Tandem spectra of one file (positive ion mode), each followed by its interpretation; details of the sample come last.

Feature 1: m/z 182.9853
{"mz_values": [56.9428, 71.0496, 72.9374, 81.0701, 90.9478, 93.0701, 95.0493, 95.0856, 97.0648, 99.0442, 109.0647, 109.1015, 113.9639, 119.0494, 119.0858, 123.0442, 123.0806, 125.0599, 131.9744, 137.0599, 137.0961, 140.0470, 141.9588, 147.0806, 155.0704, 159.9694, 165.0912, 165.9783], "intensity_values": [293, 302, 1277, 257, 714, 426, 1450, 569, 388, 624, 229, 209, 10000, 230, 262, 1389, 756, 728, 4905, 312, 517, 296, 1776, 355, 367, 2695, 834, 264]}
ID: Probably not a sample metabolite as such: iron adduct ion, FeC5H7N2O2+. (p = 0.93). tR 46 s.

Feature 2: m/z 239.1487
{"mz_values": [81.0700, 89.0599, 95.0493, 95.0856, 107.0704, 109.0646, 123.0807, 133.0861, 177.1123, 181.0472, 221.0777, 239.1493], "intensity_values": [383, 10000, 299, 273, 349, 341, 366, 4094, 428, 334, 701, 702], "annotation": ["", "C4H9O2+ (*CCOCCO)", "", "", "", "", "", "", "C8H17O4+ (*CCOCCOCCOCCO)", "", "", "C10H23O6+ precursor"]}
ID: [M+H]+ of C10H22O6, probably pentaethylene glycol, OCCOCCOCCOCCOCCO. Likely class: Organooxygen compounds. (p = 0.87). tR 46 s.
Chance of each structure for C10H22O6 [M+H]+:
  0.87 pentaethylene glycol, OCCOCCOCCOCCOCCO
  0.13 something else

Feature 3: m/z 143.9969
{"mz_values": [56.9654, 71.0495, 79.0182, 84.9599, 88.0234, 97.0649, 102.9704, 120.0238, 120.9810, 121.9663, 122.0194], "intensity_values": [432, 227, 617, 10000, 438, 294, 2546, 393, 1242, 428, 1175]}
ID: Reads as inorganic or metal-containing ion. (p = 0.80). tR 48 s.

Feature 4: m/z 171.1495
{"mz_values": [55.0548, 69.0703, 71.0496, 72.0448, 79.0546, 81.0702, 83.0857, 84.9599, 88.9527, 89.0711, 89.9400, 93.0700, 95.0491, 97.0649, 97.1013, 107.0857, 107.9505, 109.0648, 111.0442, 111.0806, 125.0597, 125.0964, 125.9610, 130.9665, 139.0392, 148.9772, 153.0910, 171.1494], "intensity_values": [1836, 1146, 786, 5039, 875, 1544, 2135, 1318, 2214, 7749, 1062, 1043, 854, 1229, 1418, 1654, 1292, 870, 3049, 2832, 1265, 1779, 1478, 3254, 2075, 8306, 3064, 10000], "annotation": ["C4H7+", "C5H9+", "C4H7O+", "C3H6NO+ (loss of C6H13N)", "C6H7+ (loss of C3H12N2O)", "C6H9+ (loss of C3H10N2O)", "C6H11+ (loss of C3H8N2O)", "", "", "C3H9N2O+ (loss of C6H10)", "", "C7H9+ (loss of C2H10N2O)", "", "C6H9O+ (loss of C3H10N2)", "C7H13+ (loss of C2H6N2O)", "C8H11+ (loss of CH8N2O)", "", "", "", "C7H11O+ (loss of C2H8N2)", "", "", "", "", "", "", "", "C9H19N2O+ precursor"]}
ID: Likely formula C9H18N2O ([M+H]+, ion C9H19N2O+). This scan alone may not settle the call. (p = 0.82). tR 48 s.
Chance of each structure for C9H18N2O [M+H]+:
  0.19 3-Cyclohexyl-1,1-dimethylurea, CN(C)C(=O)NC1CCCCC1
  0.81 something else

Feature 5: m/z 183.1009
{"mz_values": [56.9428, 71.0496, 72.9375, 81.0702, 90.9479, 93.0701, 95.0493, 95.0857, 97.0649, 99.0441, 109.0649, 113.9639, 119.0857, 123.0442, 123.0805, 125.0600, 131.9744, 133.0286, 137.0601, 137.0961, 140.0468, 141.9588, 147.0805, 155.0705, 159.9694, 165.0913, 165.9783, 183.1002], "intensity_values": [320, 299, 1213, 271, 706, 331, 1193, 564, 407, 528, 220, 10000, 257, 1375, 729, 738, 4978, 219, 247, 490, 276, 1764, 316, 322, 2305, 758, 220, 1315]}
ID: Likely formula C10H14O3 ([M+H]+, ion C10H15O3+). Some main peaks are unassigned, so the spectrum may be mixed. tR 48 s.

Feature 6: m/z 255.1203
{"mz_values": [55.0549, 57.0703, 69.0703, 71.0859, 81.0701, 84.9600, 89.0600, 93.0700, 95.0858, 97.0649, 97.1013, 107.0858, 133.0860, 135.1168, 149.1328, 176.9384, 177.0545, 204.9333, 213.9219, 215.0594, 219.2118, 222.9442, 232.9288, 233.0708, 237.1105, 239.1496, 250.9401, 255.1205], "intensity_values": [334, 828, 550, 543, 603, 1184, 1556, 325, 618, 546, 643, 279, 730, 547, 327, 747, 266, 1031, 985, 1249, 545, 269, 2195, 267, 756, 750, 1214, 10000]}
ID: Likely formula C11H20O5 ([M+Na]+, ion C11H20NaO5+). tR 49 s.

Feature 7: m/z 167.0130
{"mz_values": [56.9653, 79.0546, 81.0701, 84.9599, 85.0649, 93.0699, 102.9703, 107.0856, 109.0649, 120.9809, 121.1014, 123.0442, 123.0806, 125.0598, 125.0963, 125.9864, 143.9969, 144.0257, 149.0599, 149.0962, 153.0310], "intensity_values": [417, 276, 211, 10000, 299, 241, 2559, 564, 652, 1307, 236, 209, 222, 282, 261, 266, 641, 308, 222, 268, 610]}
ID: Reads as inorganic or metal-containing ion. (p = 0.80). tR 50 s.

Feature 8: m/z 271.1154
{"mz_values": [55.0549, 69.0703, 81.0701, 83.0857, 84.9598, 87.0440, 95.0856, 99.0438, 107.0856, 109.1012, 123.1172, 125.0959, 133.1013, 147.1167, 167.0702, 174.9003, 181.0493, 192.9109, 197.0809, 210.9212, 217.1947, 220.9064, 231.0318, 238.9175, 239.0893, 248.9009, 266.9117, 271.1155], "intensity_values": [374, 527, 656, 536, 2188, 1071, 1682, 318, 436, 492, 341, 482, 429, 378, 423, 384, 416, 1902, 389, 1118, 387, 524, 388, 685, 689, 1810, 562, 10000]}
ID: Best ion formula, uncertain: C11H20NaO6+. This scan alone may not settle the call. tR 51 s.

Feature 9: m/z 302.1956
{"mz_values": [62.0606, 78.1037, 81.0703, 84.0811, 84.9597, 86.0969, 95.0481, 95.0858, 102.0914, 109.1012, 123.1170, 137.0596, 151.0398, 167.0707, 189.0432, 233.0708, 237.9097, 275.0432, 302.1965], "intensity_values": [446, 239, 458, 390, 327, 373, 276, 255, 10000, 345, 2686, 527, 1490, 316, 374, 397, 338, 296, 5518], "annotation": ["C2H8NO+", "", "C6H9+", "", "", "", "", "", "C5H12NO+", "", "C9H15+", "C8H9O2+", "C8H7O3+", "", "", "", "", "", "C15H28NO5+ precursor"]}
ID: [M+H]+ of C15H27NO5; best candidate, uncertain: CC1(C)CC(OC(=O)CCC(=O)O)CC(C)(C)N1CCO. (p = 0.62). tR 51 s.
Chance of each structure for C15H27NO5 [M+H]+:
  0.62 CC1(C)CC(OC(=O)CCC(=O)O)CC(C)(C)N1CCO
  0.05 CC1(C)CC(O)CC(C)(C)N1CCOC(=O)CCC(=O)O
  0.04 CCON1C(C)(C)CC(OC(=O)CCC(=O)O)CC1(C)C
  0.03 CC(O)N1C(C)(C)CC(OC(=O)CCC(=O)O)CC1(C)C
  0.26 something else

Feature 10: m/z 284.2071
{"mz_values": [57.0704, 60.0915, 69.0702, 71.0495, 71.0862, 89.0599, 95.0493, 95.0854, 99.0438, 105.0702, 107.0856, 109.1010, 111.0801, 127.0748, 133.0861, 167.0700, 177.1123, 182.1629, 205.1216, 215.0594, 239.1493, 266.1389], "intensity_values": [478, 285, 442, 538, 436, 8218, 499, 512, 349, 768, 508, 443, 317, 391, 6025, 432, 818, 372, 388, 431, 10000, 2739], "annotation": ["C4H9+", "", "C5H9+", "C4H7O+", "C5H11+", "C4H9O2+", "C6H7O+", "C7H11+", "", "C8H9+", "C8H11+", "C8H13+", "", "", "", "", "", "", "", "", "C10H23O6+ (loss of C2H7N)", ""]}
ID: [M+NH4]+ of C12H26O6; best candidate, uncertain: 3,6,9,12,15-Pentaoxaheptadecan-1-ol, CCOCCOCCOCCOCCOCCO. Likely class: Organooxygen compounds. (p = 0.51). tR 53 s.
Chance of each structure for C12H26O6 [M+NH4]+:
  0.51 3,6,9,12,15-Pentaoxaheptadecan-1-ol, CCOCCOCCOCCOCCOCCO
  0.49 something else

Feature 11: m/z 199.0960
{"mz_values": [71.0494, 74.0968, 93.0700, 95.0492, 99.0441, 100.0756, 107.0493, 109.0648, 111.0441, 111.0806, 121.0648, 123.0442, 125.0024, 128.9508, 135.0805, 139.0754, 140.0468, 141.0549, 146.9614, 149.0237, 153.0912, 155.0704, 158.9615, 163.0755, 176.9819, 181.0499, 181.0859, 199.0948], "intensity_values": [817, 2979, 1433, 4011, 1548, 870, 901, 790, 809, 977, 768, 3210, 1011, 2371, 2192, 2461, 10000, 1182, 1785, 1837, 1310, 2488, 867, 1586, 958, 1449, 1787, 1134], "annotation": ["C4H7O+", "", "C7H9+", "C6H7O+", "C5H7O2+", "", "C7H7O+ (loss of C3H8O3)", "C7H9O+ (loss of C3H6O3)", "C6H7O2+ (loss of C4H8O2)", "C7H11O+ (loss of C3H4O3)", "C8H9O+ (loss of C2H6O3)", "C7H7O2+ (loss of C3H8O2)", "", "", "C9H11O+ (loss of CH2O2 + H2O)", "C8H11O2+ (loss of C2H4O2)", "C7H8O3+•", "C7H9O3+ (loss of C3H6O)", "", "", "C9H13O2+ (loss of CH2O2)", "C8H11O3+ (loss of C2H4O)", "", "C10H11O2+ (loss of 2 H2O)", "", "", "C10H13O3+ (loss of H2O)", "C10H15O4+ precursor"]}
ID: Likely formula C10H14O4 ([M+H]+, ion C10H15O4+). This scan alone may not settle the call. (p = 0.89). tR 55 s.

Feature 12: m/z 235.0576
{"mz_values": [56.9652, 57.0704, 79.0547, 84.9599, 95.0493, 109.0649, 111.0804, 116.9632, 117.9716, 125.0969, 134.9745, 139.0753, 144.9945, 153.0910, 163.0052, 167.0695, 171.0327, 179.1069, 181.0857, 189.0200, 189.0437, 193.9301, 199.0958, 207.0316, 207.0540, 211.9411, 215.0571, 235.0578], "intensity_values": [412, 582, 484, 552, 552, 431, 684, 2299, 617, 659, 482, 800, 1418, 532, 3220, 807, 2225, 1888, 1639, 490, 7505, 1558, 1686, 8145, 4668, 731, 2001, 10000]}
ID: Best ion formula, uncertain: C10H12NaO5+. This scan alone may not settle the call. Some main peaks are unassigned, so the spectrum may be mixed. tR 56 s.

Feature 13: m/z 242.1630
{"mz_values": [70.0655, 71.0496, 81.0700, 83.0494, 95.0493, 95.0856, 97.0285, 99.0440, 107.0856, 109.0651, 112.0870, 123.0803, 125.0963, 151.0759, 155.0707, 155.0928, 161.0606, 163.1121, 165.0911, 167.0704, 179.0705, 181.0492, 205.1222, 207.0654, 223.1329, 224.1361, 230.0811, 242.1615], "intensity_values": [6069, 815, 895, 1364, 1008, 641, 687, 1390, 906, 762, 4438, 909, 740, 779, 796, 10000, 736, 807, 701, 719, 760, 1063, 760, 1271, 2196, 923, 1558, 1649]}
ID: Low-mass fragments fit 163.1121 C11H15O+, 155.0928 C6H11N4O+, 112.0870 C5H10N3+, 107.0856 C8H11+, 95.0856 C7H11+, 81.0700 C6H9+, 70.0655 C4H8N+. Often a marker: 70.0655 (proline immonium); isomers are possible. tR 57 s.

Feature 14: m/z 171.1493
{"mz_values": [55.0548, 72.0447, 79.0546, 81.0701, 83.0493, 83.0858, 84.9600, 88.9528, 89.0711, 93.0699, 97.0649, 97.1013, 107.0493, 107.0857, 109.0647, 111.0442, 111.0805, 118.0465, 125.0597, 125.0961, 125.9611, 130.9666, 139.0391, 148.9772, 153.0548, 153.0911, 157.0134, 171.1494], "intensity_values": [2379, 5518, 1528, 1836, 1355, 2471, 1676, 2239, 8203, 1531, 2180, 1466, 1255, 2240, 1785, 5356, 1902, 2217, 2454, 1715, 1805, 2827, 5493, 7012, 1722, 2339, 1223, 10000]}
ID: Best ion formula, uncertain: C9H19N2O+. tR 59 s.

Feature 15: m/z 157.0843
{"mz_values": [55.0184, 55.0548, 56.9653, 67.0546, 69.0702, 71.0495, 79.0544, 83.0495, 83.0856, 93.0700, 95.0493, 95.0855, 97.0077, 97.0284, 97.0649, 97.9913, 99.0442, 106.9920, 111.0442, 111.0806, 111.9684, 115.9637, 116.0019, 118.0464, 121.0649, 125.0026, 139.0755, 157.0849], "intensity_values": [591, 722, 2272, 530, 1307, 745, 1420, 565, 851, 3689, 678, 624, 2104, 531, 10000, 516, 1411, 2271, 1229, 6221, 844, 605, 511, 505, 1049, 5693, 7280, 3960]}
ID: Best ion formula, uncertain: C6H14NaO3+. The call may need more than this one scan. tR 61 s.

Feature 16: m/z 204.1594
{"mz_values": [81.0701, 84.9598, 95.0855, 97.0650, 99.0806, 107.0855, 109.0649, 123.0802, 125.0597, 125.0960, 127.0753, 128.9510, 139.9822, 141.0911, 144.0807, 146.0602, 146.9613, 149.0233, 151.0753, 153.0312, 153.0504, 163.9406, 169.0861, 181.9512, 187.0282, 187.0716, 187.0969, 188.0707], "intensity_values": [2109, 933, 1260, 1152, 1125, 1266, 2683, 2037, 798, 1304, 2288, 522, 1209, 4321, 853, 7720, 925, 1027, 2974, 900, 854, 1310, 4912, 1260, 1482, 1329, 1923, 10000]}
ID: Likely formula C10H18O3 ([M+NH4]+, ion C10H22NO3+). Some main peaks are unassigned, so the spectrum may be mixed. tR 62 s.

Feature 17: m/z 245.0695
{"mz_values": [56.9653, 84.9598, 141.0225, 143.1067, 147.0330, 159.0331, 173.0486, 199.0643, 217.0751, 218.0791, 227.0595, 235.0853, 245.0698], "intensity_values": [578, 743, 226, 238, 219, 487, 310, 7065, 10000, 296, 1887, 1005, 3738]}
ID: Reads as metal adduct ion. (p = 0.85). tR 63 s.

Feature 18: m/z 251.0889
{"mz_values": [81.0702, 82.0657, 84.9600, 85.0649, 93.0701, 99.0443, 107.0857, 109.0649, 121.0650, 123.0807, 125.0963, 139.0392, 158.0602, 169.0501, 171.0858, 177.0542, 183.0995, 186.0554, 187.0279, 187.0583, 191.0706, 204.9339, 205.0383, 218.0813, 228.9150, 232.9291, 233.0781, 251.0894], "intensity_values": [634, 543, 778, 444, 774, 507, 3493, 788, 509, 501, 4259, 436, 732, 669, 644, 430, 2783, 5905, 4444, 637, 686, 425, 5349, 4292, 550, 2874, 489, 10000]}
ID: Best ion formula, uncertain: C11H16NaO5+. Another ion of the same compound would help confirm this. tR 63 s.

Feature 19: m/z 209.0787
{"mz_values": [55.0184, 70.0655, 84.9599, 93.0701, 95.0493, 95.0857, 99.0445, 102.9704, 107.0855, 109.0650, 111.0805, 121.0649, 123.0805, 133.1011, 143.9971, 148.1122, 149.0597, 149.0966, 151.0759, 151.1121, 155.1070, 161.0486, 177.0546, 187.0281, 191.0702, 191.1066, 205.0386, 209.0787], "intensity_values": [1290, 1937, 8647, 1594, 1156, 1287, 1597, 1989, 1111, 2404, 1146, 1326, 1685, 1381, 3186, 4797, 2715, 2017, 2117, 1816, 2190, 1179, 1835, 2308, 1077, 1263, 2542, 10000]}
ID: Low-mass fragments fit 111.0805 C7H11O+, 109.0650 C7H9O+, 107.0855 C8H11+, 99.0445 C5H7O2+, 95.0857 C7H11+, 95.0493 C6H7O+, 93.0701 C7H9+, 70.0655 C4H8N+, 55.0184 C3H3O+. Often a marker: 70.0655 (proline immonium); isomers are possible. tR 64 s.

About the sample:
Source: Homo sapiens
Acquired on: Q Exactive
Preparation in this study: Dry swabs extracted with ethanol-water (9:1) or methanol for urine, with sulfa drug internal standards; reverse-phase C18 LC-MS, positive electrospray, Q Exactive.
This injection: material: oral cavity; extract: ethanol-water (9:1); clinical group: healthy; method: C18 positive ESI, Q Exactive
Project: Amerindians UrbanizationGradient
Keywords: feces, urine, skin, urban
Repository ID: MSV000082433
